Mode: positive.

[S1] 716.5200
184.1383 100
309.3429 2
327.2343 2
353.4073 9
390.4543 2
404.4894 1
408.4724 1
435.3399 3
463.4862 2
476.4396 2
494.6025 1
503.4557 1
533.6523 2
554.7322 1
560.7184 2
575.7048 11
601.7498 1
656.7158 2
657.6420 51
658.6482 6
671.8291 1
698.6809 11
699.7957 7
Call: Ion formula probably C39H75NO8P+. This scan alone may not settle the call. Confidence 0.71. It comes off at 2842 s.

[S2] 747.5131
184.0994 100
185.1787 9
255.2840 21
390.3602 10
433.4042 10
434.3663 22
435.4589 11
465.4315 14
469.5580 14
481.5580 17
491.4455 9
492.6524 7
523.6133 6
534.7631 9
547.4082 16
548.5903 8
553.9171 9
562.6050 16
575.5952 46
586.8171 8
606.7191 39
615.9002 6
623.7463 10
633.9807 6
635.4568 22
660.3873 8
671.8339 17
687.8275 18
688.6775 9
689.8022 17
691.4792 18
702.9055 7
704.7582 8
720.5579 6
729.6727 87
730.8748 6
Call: Ion formula probably C40H76O10P+. Another ion of the same compound would help confirm this. It comes off at 2851 s.

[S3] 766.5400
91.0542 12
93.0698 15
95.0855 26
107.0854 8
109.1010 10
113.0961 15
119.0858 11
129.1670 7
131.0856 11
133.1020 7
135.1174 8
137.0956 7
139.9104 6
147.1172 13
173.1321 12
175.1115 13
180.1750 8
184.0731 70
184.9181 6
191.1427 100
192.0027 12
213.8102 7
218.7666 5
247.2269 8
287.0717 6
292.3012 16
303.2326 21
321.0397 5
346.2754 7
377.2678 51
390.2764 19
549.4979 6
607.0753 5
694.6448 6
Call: Ion formula probably C43H77NO8P+. Confidence 0.58. It comes off at 2859 s.
Peaks: 549.4979 C32H70O4P+; 377.2678 C23H37O4+; 346.2754 C22H36NO2+; 303.2326 C20H31O2+; 292.3012 C20H38N+; 287.0717 C19H11O3+; 247.2269 C14H31O3+; 191.1427 C13H19O+; 184.0731 C5H15NO4P+; 180.1750 C12H22N+; 175.1115 C12H15O+; 173.1321 C13H17+; 147.1172 C11H15+; 137.0956 C9H13O+; 135.1174 C10H15+; 133.1020 C10H13+; 131.0856 C10H11+; 119.0858 C9H11+; 113.0961 C7H13O+; 109.1010 C8H13+; 107.0854 C8H11+; 95.0855 C7H11+; 93.0698 C7H9+; 91.0542 C7H7+

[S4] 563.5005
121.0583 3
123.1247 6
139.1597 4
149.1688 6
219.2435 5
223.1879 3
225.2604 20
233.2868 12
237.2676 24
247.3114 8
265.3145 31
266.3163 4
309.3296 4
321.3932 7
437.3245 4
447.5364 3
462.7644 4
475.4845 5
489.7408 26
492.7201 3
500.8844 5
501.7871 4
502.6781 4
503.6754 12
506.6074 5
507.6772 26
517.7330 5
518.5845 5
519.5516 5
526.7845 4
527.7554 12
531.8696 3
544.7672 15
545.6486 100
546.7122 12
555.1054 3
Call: The ion is C36H67O4+. This scan alone may not settle the call. It comes off at 2875 s.

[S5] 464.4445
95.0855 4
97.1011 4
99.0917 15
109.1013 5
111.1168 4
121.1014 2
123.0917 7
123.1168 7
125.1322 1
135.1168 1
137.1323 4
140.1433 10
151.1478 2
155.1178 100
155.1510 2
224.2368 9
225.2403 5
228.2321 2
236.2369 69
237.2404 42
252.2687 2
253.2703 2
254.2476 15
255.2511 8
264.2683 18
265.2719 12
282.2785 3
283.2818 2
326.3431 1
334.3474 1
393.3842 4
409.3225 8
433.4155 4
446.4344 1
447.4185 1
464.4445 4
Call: Ion formula probably C30H58NO2+. Much of the strong signal is not assigned to this ion. It comes off at 2905 s.

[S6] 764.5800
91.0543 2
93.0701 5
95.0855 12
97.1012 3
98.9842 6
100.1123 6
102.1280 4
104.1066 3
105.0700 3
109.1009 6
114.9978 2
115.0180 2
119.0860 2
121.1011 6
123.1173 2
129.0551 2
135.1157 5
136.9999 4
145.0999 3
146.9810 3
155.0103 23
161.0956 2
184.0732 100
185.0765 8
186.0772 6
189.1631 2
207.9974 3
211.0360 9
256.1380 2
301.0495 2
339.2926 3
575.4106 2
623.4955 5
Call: A weak lead: PS O-35:0, C41H82NO9P, [M+H]+. Confidence 0.58. It comes off at 2906 s.
Peaks: 211.0360 C6H12O6P+; 184.0732 C5H15NO4P+; 155.0103 C3H8O5P+; 135.1157 C10H15+; 121.1011 C9H13+; 109.1009 C8H13+; 102.1280 C6H16N+; 100.1123 C6H14N+; 98.9842 H4O4P+; 95.0855 C7H11+; 93.0701 C7H9+

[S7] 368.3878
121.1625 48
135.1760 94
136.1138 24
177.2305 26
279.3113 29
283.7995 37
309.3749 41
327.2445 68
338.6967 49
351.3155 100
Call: Ion formula probably C24H50NO+. Much of the strong signal is not assigned to this ion. It comes off at 2918 s.

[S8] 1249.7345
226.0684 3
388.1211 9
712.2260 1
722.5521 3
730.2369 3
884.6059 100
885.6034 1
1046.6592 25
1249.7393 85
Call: [M+Na]+ of C60H110N2O23; a weak lead is CCCCCCCCCCCCCC=CC(O)C(COC1OC(CO)C(OC2OC(CO)C(OC3OC(CO)C(O)C(O)C3NC(C)=O)C(OC3OC(CO)C(O)C(O)C3O)C2O)C(O)C1O)NC(=O)CCCCCCCCCCCCCCC or something close to it. Confidence 0.52. It comes off at 2923 s.
Peaks: 1249.7393 C60H110N2NaO23+ precursor; 1046.6592 C52H97NNaO18+

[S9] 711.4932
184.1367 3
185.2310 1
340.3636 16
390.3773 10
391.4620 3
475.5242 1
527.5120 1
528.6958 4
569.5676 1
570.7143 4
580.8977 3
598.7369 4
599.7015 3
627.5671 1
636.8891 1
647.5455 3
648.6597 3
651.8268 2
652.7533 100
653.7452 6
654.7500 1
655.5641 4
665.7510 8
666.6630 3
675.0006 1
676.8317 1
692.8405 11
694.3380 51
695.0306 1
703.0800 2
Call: Ion formula probably C40H72O8P+. Another ion of the same compound would help confirm this. Much of the strong signal is not assigned to this ion. It comes off at 2967 s.

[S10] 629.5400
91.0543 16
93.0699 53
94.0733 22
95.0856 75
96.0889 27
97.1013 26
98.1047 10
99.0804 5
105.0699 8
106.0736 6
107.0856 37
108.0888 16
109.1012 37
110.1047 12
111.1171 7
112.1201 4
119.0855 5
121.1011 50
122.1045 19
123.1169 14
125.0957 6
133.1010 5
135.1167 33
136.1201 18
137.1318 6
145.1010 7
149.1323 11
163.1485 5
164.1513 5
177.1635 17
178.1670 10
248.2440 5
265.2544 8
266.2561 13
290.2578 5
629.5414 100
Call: Fragments with one fitting formula: 163.1485 C12H19+, 149.1323 C11H17+, 145.1010 C11H13+, 135.1167 C10H15+, 133.1010 C10H13+, 123.1169 C9H15+, 121.1011 C9H13+, 119.0855 C9H11+, 111.1171 C8H15+, 109.1012 C8H13+, 107.0856 C8H11+, 105.0699 C8H9+, 97.1013 C7H13+, 95.0856 C7H11+, 93.0699 C7H9+, 91.0543 C7H7+. Formula: undetermined. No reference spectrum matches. It comes off at 2968 s.

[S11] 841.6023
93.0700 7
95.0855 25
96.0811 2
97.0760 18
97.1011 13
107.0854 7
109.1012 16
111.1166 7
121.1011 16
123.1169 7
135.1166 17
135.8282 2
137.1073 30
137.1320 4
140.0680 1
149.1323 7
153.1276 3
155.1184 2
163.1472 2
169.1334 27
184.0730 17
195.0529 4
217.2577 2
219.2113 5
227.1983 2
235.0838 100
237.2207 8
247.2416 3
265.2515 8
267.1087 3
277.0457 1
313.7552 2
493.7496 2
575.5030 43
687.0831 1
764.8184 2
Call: Fragments with one fitting formula: 149.1323 C11H17+, 137.1073 C8H13N2+, 135.1166 C10H15+, 123.1169 C9H15+, 121.1011 C9H13+, 111.1166 C8H15+, 109.1012 C8H13+, 107.0854 C8H11+, 97.1011 C7H13+, 97.0760 C5H9N2+, 95.0855 C7H11+, 93.0700 C7H9+. Formula: undetermined. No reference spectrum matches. It comes off at 2979 s.

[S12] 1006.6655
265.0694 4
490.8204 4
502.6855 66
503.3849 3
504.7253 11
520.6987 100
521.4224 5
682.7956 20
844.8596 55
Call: The ion is C52H96NO17+. This scan alone may not settle the call. Much of the strong signal is not assigned to this ion. It comes off at 3015 s.

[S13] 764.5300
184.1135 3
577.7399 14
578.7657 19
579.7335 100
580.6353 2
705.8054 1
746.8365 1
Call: Ion formula probably C40H77NO10P+. What was isolated is the M+2 isotope of that ion. It comes off at 3047 s.

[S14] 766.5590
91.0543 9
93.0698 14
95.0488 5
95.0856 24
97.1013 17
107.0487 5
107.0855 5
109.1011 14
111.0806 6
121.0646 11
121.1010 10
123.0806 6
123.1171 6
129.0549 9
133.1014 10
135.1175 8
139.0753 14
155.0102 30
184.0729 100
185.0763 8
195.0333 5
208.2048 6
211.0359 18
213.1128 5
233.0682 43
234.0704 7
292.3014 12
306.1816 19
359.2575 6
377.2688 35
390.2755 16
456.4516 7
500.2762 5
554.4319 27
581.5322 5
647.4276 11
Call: Ion formula probably C40H81NO10P+. This scan alone may not settle the call. Confidence 0.64. It comes off at 3051 s.
Peaks: 390.2755 C20H41NO4P+; 377.2688 C23H37O4+; 359.2575 C23H35O3+; 306.1816 C14H29NO4P+; 292.3014 C20H38N+; 233.0682 C12H11NO4+•; 213.1128 C11H17O4+; 211.0359 C6H12O6P+; 208.2048 C14H26N+; 184.0729 C5H15NO4P+; 155.0102 C3H8O5P+; 139.0753 C8H11O2+; 135.1175 C10H15+; 133.1014 C10H13+; 129.0549 C6H9O3+; 123.1171 C9H15+; 123.0806 C8H11O+; 121.1010 C9H13+; 121.0646 C8H9O+; 111.0806 C7H11O+; 109.1011 C8H13+; 107.0855 C8H11+; 107.0487 C7H7O+; 97.1013 C7H13+; 95.0856 C7H11+; 95.0488 C6H7O+; 93.0698 C7H9+; 91.0543 C7H7+

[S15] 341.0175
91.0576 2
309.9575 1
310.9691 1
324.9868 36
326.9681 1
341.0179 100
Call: Candidate ion formulas, none certain: C14H14ClN2O2S2+ (83% of fragment height). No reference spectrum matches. It comes off at 3073 s.

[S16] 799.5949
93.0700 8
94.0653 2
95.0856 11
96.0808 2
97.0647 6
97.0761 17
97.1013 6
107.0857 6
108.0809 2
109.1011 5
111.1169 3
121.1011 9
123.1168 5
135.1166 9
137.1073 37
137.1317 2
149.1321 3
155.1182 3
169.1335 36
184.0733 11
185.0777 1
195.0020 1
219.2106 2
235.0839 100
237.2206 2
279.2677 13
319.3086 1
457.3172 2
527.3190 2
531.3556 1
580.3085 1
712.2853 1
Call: Fragments with one fitting formula: 137.1073 C8H13N2+, 135.1166 C10H15+, 121.1011 C9H13+, 109.1011 C8H13+, 107.0857 C8H11+, 97.1013 C7H13+, 97.0761 C5H9N2+, 95.0856 C7H11+, 93.0700 C7H9+. Formula: undetermined. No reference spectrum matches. It comes off at 3079 s.

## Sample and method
Sample origin: Homo sapiens
Mass spectrometer: LTQ Orbitrap Velos
Sample metadata: treatment: mock infection; time: 48 h; material: primary human airway epithelial cells; method: lipidomics LC-MS/MS positive mode, HSS T3 column, LTQ Orbitrap Velos
Title: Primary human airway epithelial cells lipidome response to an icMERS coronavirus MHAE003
